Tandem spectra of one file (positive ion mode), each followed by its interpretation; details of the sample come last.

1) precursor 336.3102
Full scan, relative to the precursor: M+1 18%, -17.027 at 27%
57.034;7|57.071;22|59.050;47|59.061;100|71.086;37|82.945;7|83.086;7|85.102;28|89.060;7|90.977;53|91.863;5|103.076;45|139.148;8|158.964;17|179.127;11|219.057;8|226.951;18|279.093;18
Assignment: Low-mass fragments fit 103.076 C5H11O2+, 89.060 C4H9O2+, 85.102 C6H13+, 83.086 C6H11+. No confident formula. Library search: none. Retention 310 s. Collision energy 35.

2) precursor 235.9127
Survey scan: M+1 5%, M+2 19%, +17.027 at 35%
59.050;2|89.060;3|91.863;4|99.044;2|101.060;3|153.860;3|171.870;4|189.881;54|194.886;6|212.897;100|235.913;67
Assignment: Likely inorganic or metal-containing ion. (p = 0.80). Retention 311 s. Collision energy 35.

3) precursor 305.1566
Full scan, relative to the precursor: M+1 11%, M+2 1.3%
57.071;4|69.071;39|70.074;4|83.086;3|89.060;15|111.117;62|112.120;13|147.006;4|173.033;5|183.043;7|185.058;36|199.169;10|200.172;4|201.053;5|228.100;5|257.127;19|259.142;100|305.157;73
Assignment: Low-mass fragments fit 111.117 C8H15+, 89.060 C4H9O2+. No confident formula. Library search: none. Retention 315 s. Collision energy 35.

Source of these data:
Mass spectrometer: Thermo Q Exactive Orbitrap
This injection: run type: blank
Dataset: Metabolomic analysis of Axon Regeneration in Xenopus laevis Retina
